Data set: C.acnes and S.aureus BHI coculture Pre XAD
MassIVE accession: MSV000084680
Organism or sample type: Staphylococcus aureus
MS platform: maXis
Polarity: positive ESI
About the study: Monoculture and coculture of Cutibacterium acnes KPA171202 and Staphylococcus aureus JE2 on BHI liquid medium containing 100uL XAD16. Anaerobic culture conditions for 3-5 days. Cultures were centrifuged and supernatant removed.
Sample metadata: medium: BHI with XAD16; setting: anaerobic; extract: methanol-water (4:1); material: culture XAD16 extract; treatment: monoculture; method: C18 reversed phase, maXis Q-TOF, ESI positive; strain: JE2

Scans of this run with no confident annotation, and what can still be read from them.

Spectrum(title="S1", precursor_mz=351.1667, rt_s=162, ions=[(110.0702,0.03),(120.0802,1.00,"C8H10N+"),(121.0841,0.13),(130.0498,0.47,"C5H8NO3+"),(131.0522,0.06),(147.0758,0.19,"C5H11N2O3+"),(148.0818,0.03),(175.0871,0.02),(177.1017,0.35,"C10H13N2O+"),(178.1051,0.06),(221.1265,0.07),(235.1180,0.02),(267.1383,0.05),(284.1329,0.02),(294.1436,0.04,"C14H20N3O4+ (C2H3NO lost)")])
Result: Tentatively Gly-Phe-Gln, NCC(=O)NC(Cc1ccccc1)C(=O)NC(CCC(N)=O)C(=O)O or a related isomer (C16H22N4O5, [M+H]+). Confidence 0.69.
Candidates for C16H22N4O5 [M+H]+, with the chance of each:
  Gly-Phe-Gln, NCC(=O)NC(Cc1ccccc1)C(=O)NC(CCC(N)=O)C(=O)O: 0.69
  something else: 0.31

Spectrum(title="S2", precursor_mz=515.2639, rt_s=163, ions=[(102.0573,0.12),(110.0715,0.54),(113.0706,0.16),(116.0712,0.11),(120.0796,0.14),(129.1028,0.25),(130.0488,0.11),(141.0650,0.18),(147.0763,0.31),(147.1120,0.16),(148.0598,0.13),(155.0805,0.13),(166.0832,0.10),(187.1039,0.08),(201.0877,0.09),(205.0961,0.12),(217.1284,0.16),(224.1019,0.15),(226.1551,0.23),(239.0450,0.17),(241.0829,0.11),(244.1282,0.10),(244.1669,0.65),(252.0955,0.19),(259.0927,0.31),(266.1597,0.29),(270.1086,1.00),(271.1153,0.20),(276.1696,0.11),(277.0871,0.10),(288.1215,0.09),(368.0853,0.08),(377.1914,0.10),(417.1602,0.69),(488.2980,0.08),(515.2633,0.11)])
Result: By mass alone: 147.1120 C6H15N2O2+, 147.0763 C5H11N2O3+, 129.1028 C6H13N2O+, 113.0706 C5H9N2O+, 110.0715 C5H8N3+. Often a marker: 110.0715 (histidine immonium); isomers are possible.

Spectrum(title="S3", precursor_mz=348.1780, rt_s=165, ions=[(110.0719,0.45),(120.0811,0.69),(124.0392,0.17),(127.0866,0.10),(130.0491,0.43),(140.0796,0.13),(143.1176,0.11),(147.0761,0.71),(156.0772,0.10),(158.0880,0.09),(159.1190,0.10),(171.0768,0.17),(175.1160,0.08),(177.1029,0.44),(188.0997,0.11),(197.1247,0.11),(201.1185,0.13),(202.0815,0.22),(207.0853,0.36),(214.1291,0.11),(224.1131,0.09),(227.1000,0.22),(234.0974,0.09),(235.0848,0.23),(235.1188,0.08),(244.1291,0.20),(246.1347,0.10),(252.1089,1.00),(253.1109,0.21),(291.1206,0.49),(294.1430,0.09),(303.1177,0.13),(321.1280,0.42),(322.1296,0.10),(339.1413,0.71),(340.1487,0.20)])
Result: By mass alone: 171.0768 C7H11N2O3+, 147.0761 C5H11N2O3+, 143.1176 C7H15N2O+, 130.0491 C5H8NO3+, 127.0866 C6H11N2O+, 124.0392 C6H6NO2+, 120.0811 C8H10N+. Often a marker: 120.0811 (phenylalanine immonium); isomers are possible.

Spectrum(title="S4", precursor_mz=385.2084, rt_s=165, ions=[(101.0740,0.04),(110.0675,0.05),(112.0849,0.05),(127.0863,0.19,"C6H11N2O+"),(129.1019,0.06,"C6H13N2O+"),(136.0774,0.03),(137.0813,0.04),(141.1001,0.04),(143.0808,0.24,"C6H11N2O2+"),(155.0817,0.21,"C7H11N2O2+"),(157.1069,0.03),(166.0577,0.04),(169.1347,0.05),(171.0754,0.21,"C7H11N2O3+"),(173.1260,0.05),(185.0954,0.06,"C13H13O+"),(186.1242,0.04),(187.1055,0.11),(193.1188,0.03),(195.0891,0.04),(215.1387,1.00,"C10H19N2O3+"),(216.1425,0.12),(225.1651,0.05),(226.1549,0.06,"C11H20N3O2+"),(227.1107,0.04),(228.1814,0.04),(241.1383,0.05,"C8H21N2O6+"),(242.1979,0.03),(243.2140,0.03),(244.1667,0.04),(254.1561,0.05),(255.1384,0.04),(268.1349,0.05),(272.1598,0.25,"C12H22N3O4+"),(274.1869,0.03),(288.2076,0.03)])
Result: Best ion formula, uncertain: C17H29N4O6+. Confidence 0.56.

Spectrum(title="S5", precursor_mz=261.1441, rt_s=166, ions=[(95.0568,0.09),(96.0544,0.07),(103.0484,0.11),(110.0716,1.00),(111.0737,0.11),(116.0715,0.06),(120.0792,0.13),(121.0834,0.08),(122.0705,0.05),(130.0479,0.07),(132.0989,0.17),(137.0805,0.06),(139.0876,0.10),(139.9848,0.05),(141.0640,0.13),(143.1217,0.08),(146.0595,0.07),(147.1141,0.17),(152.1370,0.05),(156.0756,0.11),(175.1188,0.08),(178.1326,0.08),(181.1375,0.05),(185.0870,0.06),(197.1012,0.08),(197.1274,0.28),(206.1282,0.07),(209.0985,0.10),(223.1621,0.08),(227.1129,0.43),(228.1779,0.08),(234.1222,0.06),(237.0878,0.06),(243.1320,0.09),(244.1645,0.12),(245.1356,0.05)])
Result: Best ion formula, uncertain: C11H21N2O5+. This scan alone may not settle the call.

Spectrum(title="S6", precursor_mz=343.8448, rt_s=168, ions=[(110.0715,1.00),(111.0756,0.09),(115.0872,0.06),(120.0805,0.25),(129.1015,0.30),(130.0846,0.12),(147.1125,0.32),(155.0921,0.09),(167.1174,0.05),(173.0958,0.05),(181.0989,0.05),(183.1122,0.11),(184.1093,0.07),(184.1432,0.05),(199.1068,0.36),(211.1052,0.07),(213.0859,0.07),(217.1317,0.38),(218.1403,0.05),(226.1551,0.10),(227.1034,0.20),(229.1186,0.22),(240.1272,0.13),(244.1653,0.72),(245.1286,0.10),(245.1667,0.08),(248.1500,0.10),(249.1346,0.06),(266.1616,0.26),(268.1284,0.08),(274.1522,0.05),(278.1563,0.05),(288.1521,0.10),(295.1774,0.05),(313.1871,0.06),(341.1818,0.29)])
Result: By mass alone: 120.0805 C8H10N+, 110.0715 C5H8N3+. Often a marker: 120.0805 (phenylalanine immonium), 110.0715 (histidine immonium); isomers are possible.

Spectrum(title="S7", precursor_mz=302.1963, rt_s=168, ions=[(102.0539,0.02),(102.0916,1.00,"C5H12NO+"),(103.0961,0.07),(110.0723,0.05),(114.0972,0.03),(120.0829,0.04),(121.0740,0.02),(123.1176,0.44,"C9H15+"),(124.1226,0.07),(127.0487,0.05),(129.1037,0.13),(132.0663,0.03),(132.1044,0.04),(141.1011,0.06),(143.1164,0.04),(145.0605,0.03),(152.0706,0.02),(156.0782,0.11),(156.1030,0.03),(167.1148,0.02),(175.1146,0.04),(181.1011,0.05),(184.1723,0.06),(185.1063,0.03),(189.1184,0.05),(195.0807,0.02),(196.1086,0.03),(197.1264,0.03),(201.1243,0.07),(226.1576,0.03),(227.1072,0.03),(241.1136,0.02),(271.1530,0.03),(273.1508,0.03),(286.1393,0.02),(302.1982,0.33,"C15H28NO5+ (precursor)")])
Result: Best ion formula, uncertain: C15H28NO5+. This scan alone may not settle the call. Confidence 0.89.
Candidates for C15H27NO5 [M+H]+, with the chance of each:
  CC1(C)CC(OC(=O)CCC(=O)O)CC(C)(C)N1CCO: 0.11
  CCON1C(C)(C)CC(OC(=O)CCC(=O)O)CC1(C)C: 0.11
  something else: 0.78

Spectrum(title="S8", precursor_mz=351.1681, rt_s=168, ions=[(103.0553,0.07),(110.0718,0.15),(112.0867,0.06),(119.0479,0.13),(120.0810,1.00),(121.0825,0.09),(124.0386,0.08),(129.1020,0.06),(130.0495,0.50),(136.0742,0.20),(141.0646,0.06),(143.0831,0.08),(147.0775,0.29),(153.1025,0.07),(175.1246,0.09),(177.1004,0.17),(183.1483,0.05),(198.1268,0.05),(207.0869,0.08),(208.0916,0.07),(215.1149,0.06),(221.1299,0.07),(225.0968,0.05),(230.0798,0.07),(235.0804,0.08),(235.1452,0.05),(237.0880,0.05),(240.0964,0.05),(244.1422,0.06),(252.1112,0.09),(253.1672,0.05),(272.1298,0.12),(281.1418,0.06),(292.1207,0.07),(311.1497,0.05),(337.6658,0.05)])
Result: By mass alone: 153.1025 C8H13N2O+, 130.0495 C5H8NO3+, 129.1020 C6H13N2O+, 120.0810 C8H10N+, 112.0867 C5H10N3+. Often a marker: 120.0810 (phenylalanine immonium); isomers are possible.

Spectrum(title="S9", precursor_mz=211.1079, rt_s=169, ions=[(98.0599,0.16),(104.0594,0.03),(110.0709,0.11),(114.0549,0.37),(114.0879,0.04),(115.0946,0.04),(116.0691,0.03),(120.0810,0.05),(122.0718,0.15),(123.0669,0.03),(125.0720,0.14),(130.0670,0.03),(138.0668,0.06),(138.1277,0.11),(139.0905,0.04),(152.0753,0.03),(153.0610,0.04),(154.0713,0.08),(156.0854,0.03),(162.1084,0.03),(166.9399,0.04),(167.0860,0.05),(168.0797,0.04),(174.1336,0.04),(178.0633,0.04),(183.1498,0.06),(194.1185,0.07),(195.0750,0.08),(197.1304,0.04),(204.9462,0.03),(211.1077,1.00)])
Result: Best ion formula, uncertain: C10H15N2O3+. This scan alone may not settle the call.

Spectrum(title="S10", precursor_mz=245.0954, rt_s=171, ions=[(125.0704,0.18,"C6H9N2O+"),(129.1028,0.02),(153.1029,0.08,"C8H13N2O+ (C2H4O2S lost)"),(157.1077,0.02),(181.0969,1.00,"C9H13N2O2+ (CH4OS lost)"),(182.1012,0.13)])
Result: Tentatively Cyclo(L-Pro-OMet), C[S+]([O-])CCC1NC(=O)C2CCCN2C1=O or a related isomer (C10H16N2O3S, [M+H]+). Likely class: Carboxylic acids and derivatives. Confidence 0.63.
Candidates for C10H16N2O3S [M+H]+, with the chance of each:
  Cyclo(L-Pro-OMet), C[S+]([O-])CCC1NC(=O)C2CCCN2C1=O: 0.63
  something else: 0.37

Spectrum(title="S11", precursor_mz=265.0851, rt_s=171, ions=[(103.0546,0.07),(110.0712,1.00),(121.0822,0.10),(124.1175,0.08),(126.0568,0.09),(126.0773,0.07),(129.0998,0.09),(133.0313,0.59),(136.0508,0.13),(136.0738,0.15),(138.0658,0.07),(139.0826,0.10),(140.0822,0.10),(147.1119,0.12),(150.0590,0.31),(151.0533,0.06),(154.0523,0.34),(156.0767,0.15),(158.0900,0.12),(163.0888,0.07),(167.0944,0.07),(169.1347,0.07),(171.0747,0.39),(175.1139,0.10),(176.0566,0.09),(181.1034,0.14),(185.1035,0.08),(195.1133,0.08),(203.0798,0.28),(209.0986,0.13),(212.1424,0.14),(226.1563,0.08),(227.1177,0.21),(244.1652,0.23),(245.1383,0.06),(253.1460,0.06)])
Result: By mass alone: 138.0658 C6H8N3O+, 110.0712 C5H8N3+, 103.0546 C8H7+. Often a marker: 110.0712 (histidine immonium); isomers are possible.

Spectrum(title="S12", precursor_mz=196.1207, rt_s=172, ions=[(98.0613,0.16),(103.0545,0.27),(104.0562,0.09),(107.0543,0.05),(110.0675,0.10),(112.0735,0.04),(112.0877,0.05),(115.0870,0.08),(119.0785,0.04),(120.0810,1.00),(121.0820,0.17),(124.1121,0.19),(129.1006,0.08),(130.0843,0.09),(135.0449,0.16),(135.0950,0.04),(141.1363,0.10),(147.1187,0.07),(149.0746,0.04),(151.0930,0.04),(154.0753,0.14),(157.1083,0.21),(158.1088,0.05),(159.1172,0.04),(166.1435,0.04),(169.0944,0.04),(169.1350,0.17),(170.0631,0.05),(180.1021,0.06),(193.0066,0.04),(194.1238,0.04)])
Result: By mass alone: 124.1121 C8H14N+, 120.0810 C8H10N+, 115.0870 C5H11N2O+. Often a marker: 120.0810 (phenylalanine immonium); isomers are possible.

Spectrum(title="S13", precursor_mz=181.0972, rt_s=172, ions=[(98.0577,0.04),(115.0552,0.10),(117.0575,0.09,"C8H7N+•"),(125.0709,0.55,"C6H9N2O+ (C3H4O lost)"),(130.0652,0.13),(131.0739,0.04),(132.0813,0.04),(144.0806,0.04),(151.0912,0.04),(153.0622,0.06),(153.1008,0.15),(181.0969,1.00,"C9H13N2O2+ (precursor)")])
Result: Best ion formula, uncertain: C9H13N2O2+. This scan alone may not settle the call. Confidence 0.85.

Spectrum(title="S14", precursor_mz=279.1345, rt_s=175, ions=[(107.0478,0.05),(109.0606,0.02),(110.0696,0.03),(112.0868,0.03),(115.0858,0.04,"C5H11N2O+"),(116.0708,0.30,"C5H10NO2+"),(118.0693,0.02),(119.0488,0.25,"C8H7O+"),(120.0805,0.15,"C8H10N+"),(121.0885,0.05),(122.0758,0.02),(126.0931,0.03),(127.0865,0.05,"C6H11N2O+"),(129.1017,0.06,"C6H13N2O+"),(130.0480,0.05),(136.0751,1.00,"C8H10NO+"),(137.0778,0.08),(150.0661,0.02),(155.0830,0.05),(169.1046,0.03),(175.1180,0.03),(180.0781,0.02),(181.0956,0.05),(186.1314,0.04),(187.1319,0.03),(195.0869,0.05),(197.1295,0.03),(213.0914,0.08),(215.1360,0.05),(216.1292,0.02),(217.0996,0.02),(222.1254,0.02),(226.1561,0.02),(254.1705,0.02),(260.1496,0.04),(263.1214,0.02)])
Result: Tentatively tyrosyl-proline, NC(Cc1ccc(O)cc1)C(=O)N1CCCC1C(=O)O or a related isomer (C14H18N2O4, [M+H]+). Confidence 0.51.
Candidates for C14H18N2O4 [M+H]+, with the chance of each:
  tyrosyl-proline, NC(Cc1ccc(O)cc1)C(=O)N1CCCC1C(=O)O: 0.51
  something else: 0.49

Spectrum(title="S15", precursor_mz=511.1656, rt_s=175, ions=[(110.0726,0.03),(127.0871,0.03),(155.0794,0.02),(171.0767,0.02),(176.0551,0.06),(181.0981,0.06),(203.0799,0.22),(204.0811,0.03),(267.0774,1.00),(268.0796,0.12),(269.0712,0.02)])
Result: Best ion formula, uncertain: C20H32N4NaO6S2+. Likely class: Carboxylic acids and derivatives. Confidence 0.88.

Spectrum(title="S16", precursor_mz=270.1921, rt_s=179, ions=[(98.0615,0.11),(138.1275,0.08,"C9H16N+"),(141.1034,0.05),(166.1229,0.12,"C10H16NO+"),(182.1643,0.02),(183.1492,0.61,"C10H19N2O+ (C2H5N3O lost)"),(184.1521,0.05),(211.1443,1.00,"C11H19N2O2+ (CH5N3 lost)"),(212.1468,0.16),(225.1741,0.02),(253.1673,0.03),(270.1933,0.18,"C12H24N5O2+ (precursor)")])
Result: Tentatively cyclo(L-Leu-Arg), CC(C)CC1NC(=O)C(CCCNC(=N)N)NC1=O or a related isomer (C12H23N5O2, [M+H]+). Likely class: Carboxylic acids and derivatives. Confidence 0.51.
Candidates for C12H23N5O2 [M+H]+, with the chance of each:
  cyclo(L-Leu-Arg), CC(C)CC1NC(=O)C(CCCNC(=N)N)NC1=O: 0.36
  CCC(C)C1NC(=O)C(CCCNC(=N)N)NC1=O (in silico): 0.08
  something else: 0.56
